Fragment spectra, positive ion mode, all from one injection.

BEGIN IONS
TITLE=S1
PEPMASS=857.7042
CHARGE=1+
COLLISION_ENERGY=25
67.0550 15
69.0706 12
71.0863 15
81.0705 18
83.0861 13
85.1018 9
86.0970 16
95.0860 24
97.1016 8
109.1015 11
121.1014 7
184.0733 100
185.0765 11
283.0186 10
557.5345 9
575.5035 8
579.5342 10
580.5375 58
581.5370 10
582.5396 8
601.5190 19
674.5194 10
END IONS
Small ions: 109.1015 C8H13+, 97.1016 C7H13+, 95.0860 C7H11+, 86.0970 C5H12N+, 85.1018 C6H13+, 83.0861 C6H11+, 81.0705 C6H9+, 71.0863 C5H11+, 69.0706 C5H9+, 67.0550 C5H7+. Formula: undetermined. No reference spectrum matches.

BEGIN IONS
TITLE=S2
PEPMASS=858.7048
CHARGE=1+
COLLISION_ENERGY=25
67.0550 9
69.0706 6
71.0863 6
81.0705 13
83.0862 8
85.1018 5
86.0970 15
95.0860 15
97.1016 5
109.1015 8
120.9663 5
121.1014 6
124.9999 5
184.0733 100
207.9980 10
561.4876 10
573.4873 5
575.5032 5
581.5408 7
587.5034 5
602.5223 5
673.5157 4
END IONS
Small ions: 109.1015 C8H13+, 95.0860 C7H11+, 86.0970 C5H12N+, 83.0862 C6H11+, 81.0705 C6H9+, 71.0863 C5H11+, 69.0706 C5H9+, 67.0550 C5H7+. Formula: undetermined. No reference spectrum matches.

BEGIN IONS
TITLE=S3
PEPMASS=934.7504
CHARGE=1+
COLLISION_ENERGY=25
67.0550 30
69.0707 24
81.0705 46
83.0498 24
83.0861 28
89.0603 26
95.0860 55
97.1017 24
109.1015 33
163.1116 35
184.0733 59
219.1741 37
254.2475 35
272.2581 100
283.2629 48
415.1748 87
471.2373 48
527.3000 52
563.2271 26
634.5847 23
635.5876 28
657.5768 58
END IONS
Small ions: 109.1015 C8H13+, 97.1017 C7H13+, 95.0860 C7H11+, 89.0603 C4H9O2+, 83.0861 C6H11+, 83.0498 C5H7O+, 81.0705 C6H9+, 69.0707 C5H9+, 67.0550 C5H7+. Commonly read as 89.0603 (polyethylene glycol unit), though other structures fit. Formula: undetermined. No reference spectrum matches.

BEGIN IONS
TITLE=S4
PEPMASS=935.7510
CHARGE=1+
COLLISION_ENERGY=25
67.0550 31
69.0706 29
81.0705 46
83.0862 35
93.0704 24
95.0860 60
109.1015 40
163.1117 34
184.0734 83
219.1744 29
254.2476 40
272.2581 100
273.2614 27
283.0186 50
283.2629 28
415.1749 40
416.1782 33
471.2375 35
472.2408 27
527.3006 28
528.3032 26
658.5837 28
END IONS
Small ions: 109.1015 C8H13+, 95.0860 C7H11+, 93.0704 C7H9+, 83.0862 C6H11+, 81.0705 C6H9+, 69.0706 C5H9+, 67.0550 C5H7+. Formula: undetermined. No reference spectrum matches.

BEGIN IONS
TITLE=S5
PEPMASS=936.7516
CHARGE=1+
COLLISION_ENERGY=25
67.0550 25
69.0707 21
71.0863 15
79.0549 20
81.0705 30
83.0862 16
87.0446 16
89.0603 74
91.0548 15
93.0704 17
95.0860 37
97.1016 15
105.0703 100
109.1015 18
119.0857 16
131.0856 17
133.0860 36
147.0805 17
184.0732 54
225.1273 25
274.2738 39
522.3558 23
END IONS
Small ions: 109.1015 C8H13+, 105.0703 C8H9+, 97.1016 C7H13+, 95.0860 C7H11+, 93.0704 C7H9+, 91.0548 C7H7+, 89.0603 C4H9O2+, 87.0446 C4H7O2+, 83.0862 C6H11+, 81.0705 C6H9+, 79.0549 C6H7+, 71.0863 C5H11+, 69.0707 C5H9+, 67.0550 C5H7+. Commonly read as 91.0548 (benzyl or tropylium), 89.0603 (polyethylene glycol unit), though other structures fit. Formula: undetermined. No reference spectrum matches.

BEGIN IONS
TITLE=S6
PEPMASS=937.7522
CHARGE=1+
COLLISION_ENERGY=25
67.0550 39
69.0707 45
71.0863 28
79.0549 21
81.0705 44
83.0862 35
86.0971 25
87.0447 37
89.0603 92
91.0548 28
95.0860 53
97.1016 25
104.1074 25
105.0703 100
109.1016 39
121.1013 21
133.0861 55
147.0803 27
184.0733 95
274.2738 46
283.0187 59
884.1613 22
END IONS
Small ions: 109.1016 C8H13+, 105.0703 C8H9+, 104.1074 C5H14NO+, 97.1016 C7H13+, 95.0860 C7H11+, 91.0548 C7H7+, 89.0603 C4H9O2+, 87.0447 C4H7O2+, 86.0971 C5H12N+, 83.0862 C6H11+, 81.0705 C6H9+, 79.0549 C6H7+, 71.0863 C5H11+, 69.0707 C5H9+, 67.0550 C5H7+. Commonly read as 104.1074 (choline), 91.0548 (benzyl or tropylium), 89.0603 (polyethylene glycol unit), though other structures fit. Formula: undetermined. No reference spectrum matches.

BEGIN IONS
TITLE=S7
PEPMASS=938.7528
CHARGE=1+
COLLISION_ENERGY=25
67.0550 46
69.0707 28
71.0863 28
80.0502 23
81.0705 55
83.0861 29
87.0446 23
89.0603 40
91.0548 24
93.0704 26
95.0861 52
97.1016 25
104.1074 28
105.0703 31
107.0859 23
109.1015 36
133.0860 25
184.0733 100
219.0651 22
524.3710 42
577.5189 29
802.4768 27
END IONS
Small ions: 109.1015 C8H13+, 107.0859 C8H11+, 105.0703 C8H9+, 104.1074 C5H14NO+, 97.1016 C7H13+, 95.0861 C7H11+, 93.0704 C7H9+, 91.0548 C7H7+, 89.0603 C4H9O2+, 87.0446 C4H7O2+, 83.0861 C6H11+, 81.0705 C6H9+, 80.0502 C5H6N+, 71.0863 C5H11+, 69.0707 C5H9+, 67.0550 C5H7+. Commonly read as 104.1074 (choline), 91.0548 (benzyl or tropylium), 89.0603 (polyethylene glycol unit), though other structures fit. Formula: undetermined. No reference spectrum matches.

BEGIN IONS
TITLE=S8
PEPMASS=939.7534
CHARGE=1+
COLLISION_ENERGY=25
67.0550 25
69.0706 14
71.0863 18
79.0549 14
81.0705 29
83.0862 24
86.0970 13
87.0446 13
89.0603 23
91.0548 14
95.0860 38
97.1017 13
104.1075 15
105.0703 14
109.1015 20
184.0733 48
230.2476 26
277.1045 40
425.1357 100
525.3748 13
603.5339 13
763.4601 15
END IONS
Small ions: 109.1015 C8H13+, 105.0703 C8H9+, 104.1075 C5H14NO+, 97.1017 C7H13+, 95.0860 C7H11+, 91.0548 C7H7+, 89.0603 C4H9O2+, 87.0446 C4H7O2+, 86.0970 C5H12N+, 83.0862 C6H11+, 81.0705 C6H9+, 79.0549 C6H7+, 71.0863 C5H11+, 69.0706 C5H9+, 67.0550 C5H7+. Commonly read as 104.1075 (choline), 89.0603 (polyethylene glycol unit), though other structures fit. Formula: undetermined. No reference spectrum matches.

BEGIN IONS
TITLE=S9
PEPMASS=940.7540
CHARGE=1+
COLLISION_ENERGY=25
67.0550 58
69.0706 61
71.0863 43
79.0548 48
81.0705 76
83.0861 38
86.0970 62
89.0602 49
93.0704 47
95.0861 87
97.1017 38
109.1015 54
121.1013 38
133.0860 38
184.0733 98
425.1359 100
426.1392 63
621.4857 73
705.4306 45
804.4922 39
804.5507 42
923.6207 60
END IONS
Small ions: 109.1015 C8H13+, 97.1017 C7H13+, 95.0861 C7H11+, 93.0704 C7H9+, 89.0602 C4H9O2+, 86.0970 C5H12N+, 83.0861 C6H11+, 81.0705 C6H9+, 79.0548 C6H7+, 71.0863 C5H11+, 69.0706 C5H9+, 67.0550 C5H7+. Commonly read as 89.0602 (polyethylene glycol unit), though other structures fit. Formula: undetermined. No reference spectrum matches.

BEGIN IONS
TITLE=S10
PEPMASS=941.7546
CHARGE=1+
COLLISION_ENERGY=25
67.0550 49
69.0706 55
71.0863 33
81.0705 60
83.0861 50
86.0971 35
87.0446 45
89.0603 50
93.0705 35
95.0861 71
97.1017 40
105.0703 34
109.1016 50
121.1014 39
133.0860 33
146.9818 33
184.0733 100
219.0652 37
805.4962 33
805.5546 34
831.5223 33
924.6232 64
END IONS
Small ions: 109.1016 C8H13+, 105.0703 C8H9+, 97.1017 C7H13+, 95.0861 C7H11+, 93.0705 C7H9+, 89.0603 C4H9O2+, 87.0446 C4H7O2+, 86.0971 C5H12N+, 83.0861 C6H11+, 81.0705 C6H9+, 71.0863 C5H11+, 69.0706 C5H9+, 67.0550 C5H7+. Commonly read as 89.0603 (polyethylene glycol unit), though other structures fit. Formula: undetermined. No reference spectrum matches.

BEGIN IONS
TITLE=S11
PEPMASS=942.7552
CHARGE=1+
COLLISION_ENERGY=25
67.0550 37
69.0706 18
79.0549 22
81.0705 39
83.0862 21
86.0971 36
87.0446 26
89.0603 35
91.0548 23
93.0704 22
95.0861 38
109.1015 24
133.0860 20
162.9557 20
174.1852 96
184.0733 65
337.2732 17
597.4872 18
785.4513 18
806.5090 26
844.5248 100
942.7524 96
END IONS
Small ions: 109.1015 C8H13+, 95.0861 C7H11+, 93.0704 C7H9+, 91.0548 C7H7+, 89.0603 C4H9O2+, 87.0446 C4H7O2+, 86.0971 C5H12N+, 83.0862 C6H11+, 81.0705 C6H9+, 79.0549 C6H7+, 69.0706 C5H9+, 67.0550 C5H7+. Commonly read as 91.0548 (benzyl or tropylium), 89.0603 (polyethylene glycol unit), though other structures fit. Formula: undetermined. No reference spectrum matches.

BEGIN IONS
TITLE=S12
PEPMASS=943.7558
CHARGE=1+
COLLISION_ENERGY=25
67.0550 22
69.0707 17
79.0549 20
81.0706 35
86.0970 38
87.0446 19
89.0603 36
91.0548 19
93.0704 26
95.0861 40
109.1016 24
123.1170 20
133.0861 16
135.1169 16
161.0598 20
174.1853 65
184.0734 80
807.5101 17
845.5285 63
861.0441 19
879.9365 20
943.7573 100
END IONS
Small ions: 109.1016 C8H13+, 95.0861 C7H11+, 93.0704 C7H9+, 91.0548 C7H7+, 89.0603 C4H9O2+, 87.0446 C4H7O2+, 86.0970 C5H12N+, 81.0706 C6H9+, 79.0549 C6H7+, 69.0707 C5H9+, 67.0550 C5H7+. Commonly read as 91.0548 (benzyl or tropylium), 89.0603 (polyethylene glycol unit), though other structures fit. Formula: undetermined. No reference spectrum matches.

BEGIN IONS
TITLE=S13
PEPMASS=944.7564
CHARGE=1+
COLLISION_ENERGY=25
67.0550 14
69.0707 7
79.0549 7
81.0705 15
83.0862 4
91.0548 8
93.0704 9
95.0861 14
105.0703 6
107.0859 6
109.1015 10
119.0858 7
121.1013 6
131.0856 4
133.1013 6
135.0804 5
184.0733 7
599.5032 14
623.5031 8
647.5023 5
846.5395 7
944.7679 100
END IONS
Small ions: 109.1015 C8H13+, 107.0859 C8H11+, 105.0703 C8H9+, 95.0861 C7H11+, 93.0704 C7H9+, 91.0548 C7H7+, 83.0862 C6H11+, 81.0705 C6H9+, 79.0549 C6H7+, 69.0707 C5H9+, 67.0550 C5H7+. Commonly read as 91.0548 (benzyl or tropylium), though other structures fit. Formula: undetermined. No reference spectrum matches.

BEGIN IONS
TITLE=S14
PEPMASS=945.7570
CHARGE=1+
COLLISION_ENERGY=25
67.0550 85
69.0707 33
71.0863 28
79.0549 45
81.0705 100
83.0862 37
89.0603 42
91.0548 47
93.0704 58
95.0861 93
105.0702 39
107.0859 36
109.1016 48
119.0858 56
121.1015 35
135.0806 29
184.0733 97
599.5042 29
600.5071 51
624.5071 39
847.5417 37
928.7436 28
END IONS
Small ions: 109.1016 C8H13+, 107.0859 C8H11+, 105.0702 C8H9+, 95.0861 C7H11+, 93.0704 C7H9+, 91.0548 C7H7+, 89.0603 C4H9O2+, 83.0862 C6H11+, 81.0705 C6H9+, 79.0549 C6H7+, 71.0863 C5H11+, 69.0707 C5H9+, 67.0550 C5H7+. Commonly read as 91.0548 (benzyl or tropylium), 89.0603 (polyethylene glycol unit), though other structures fit. Formula: undetermined. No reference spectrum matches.

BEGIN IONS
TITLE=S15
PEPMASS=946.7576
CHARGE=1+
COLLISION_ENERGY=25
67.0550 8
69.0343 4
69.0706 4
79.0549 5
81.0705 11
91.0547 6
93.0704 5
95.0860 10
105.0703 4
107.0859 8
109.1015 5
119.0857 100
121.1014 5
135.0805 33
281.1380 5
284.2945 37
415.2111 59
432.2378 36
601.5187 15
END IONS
Small ions: 107.0859 C8H11+, 95.0860 C7H11+, 91.0547 C7H7+, 81.0705 C6H9+, 67.0550 C5H7+. Formula: undetermined. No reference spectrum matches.

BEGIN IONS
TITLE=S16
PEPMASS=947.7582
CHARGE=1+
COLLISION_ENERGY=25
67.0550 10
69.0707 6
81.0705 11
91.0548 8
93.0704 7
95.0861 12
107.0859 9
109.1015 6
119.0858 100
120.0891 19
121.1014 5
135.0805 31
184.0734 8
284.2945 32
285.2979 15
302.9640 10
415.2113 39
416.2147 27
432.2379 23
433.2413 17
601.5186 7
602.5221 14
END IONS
Small ions: 109.1015 C8H13+, 107.0859 C8H11+, 95.0861 C7H11+, 93.0704 C7H9+, 91.0548 C7H7+, 81.0705 C6H9+, 69.0707 C5H9+, 67.0550 C5H7+. Formula: undetermined. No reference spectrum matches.

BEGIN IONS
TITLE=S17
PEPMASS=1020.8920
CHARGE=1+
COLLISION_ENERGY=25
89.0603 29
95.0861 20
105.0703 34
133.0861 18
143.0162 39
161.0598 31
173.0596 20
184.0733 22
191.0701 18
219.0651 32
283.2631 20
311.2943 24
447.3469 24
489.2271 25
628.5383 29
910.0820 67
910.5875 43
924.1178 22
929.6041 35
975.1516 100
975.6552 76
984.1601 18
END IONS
Small ions: 105.0703 C8H9+, 95.0861 C7H11+, 89.0603 C4H9O2+. Commonly read as 89.0603 (polyethylene glycol unit), though other structures fit. Formula: undetermined. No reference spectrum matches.

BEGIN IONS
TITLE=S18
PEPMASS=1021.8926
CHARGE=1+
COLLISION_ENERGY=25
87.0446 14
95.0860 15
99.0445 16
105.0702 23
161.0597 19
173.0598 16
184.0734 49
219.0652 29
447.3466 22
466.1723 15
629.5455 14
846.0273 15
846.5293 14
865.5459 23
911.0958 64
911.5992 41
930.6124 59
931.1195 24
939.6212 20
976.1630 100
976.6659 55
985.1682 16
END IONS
Small ions: 105.0702 C8H9+, 99.0445 C5H7O2+, 95.0860 C7H11+, 87.0446 C4H7O2+. Formula: undetermined. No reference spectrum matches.

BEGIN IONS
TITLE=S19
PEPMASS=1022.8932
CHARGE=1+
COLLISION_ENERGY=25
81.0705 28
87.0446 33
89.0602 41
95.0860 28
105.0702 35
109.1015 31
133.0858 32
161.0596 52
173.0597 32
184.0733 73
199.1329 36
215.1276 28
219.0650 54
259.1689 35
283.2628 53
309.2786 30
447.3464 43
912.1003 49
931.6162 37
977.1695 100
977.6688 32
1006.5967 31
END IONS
Small ions: 109.1015 C8H13+, 105.0702 C8H9+, 95.0860 C7H11+, 89.0602 C4H9O2+, 87.0446 C4H7O2+, 81.0705 C6H9+. Commonly read as 89.0602 (polyethylene glycol unit), though other structures fit. Formula: undetermined. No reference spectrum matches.

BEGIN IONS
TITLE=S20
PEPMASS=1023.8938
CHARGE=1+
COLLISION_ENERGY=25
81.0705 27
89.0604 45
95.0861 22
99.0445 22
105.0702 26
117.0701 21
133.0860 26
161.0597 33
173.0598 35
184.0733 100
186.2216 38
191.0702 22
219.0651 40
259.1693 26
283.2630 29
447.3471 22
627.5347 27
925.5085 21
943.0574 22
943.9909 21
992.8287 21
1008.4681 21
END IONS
Small ions: 105.0702 C8H9+, 99.0445 C5H7O2+, 95.0861 C7H11+, 89.0604 C4H9O2+, 81.0705 C6H9+. Commonly read as 89.0604 (polyethylene glycol unit), though other structures fit. Formula: undetermined. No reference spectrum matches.

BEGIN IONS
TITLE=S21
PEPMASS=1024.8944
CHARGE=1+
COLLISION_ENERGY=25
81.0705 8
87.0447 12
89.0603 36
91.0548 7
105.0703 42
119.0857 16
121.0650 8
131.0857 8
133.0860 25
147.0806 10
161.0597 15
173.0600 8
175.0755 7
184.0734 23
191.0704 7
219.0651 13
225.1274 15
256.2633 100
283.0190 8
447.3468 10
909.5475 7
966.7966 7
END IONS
Small ions: 105.0703 C8H9+, 91.0548 C7H7+, 89.0603 C4H9O2+, 87.0447 C4H7O2+, 81.0705 C6H9+. Commonly read as 89.0603 (polyethylene glycol unit), though other structures fit. Formula: undetermined. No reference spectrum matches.

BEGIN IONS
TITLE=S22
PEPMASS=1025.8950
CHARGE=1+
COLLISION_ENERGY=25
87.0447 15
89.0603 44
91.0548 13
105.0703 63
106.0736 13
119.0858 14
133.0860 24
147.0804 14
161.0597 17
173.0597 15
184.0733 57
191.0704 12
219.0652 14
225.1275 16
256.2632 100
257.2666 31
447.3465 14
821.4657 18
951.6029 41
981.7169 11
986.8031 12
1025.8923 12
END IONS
Small ions: 105.0703 C8H9+, 91.0548 C7H7+, 89.0603 C4H9O2+, 87.0447 C4H7O2+. Commonly read as 89.0603 (polyethylene glycol unit), though other structures fit. Formula: undetermined. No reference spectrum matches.

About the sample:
Source: Mus musculus
Mass spectrometer: Thermo Q Exactive Plus Orbitrap
Study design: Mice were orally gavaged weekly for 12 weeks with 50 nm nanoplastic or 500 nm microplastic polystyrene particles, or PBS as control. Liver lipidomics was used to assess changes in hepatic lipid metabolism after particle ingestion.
Sample: time: 12 weeks; dose: 100 mg/kg body weight weekly; material: liver; treatment: 500 nm polystyrene microplastic; chromatography: None (Direct infusion)
Data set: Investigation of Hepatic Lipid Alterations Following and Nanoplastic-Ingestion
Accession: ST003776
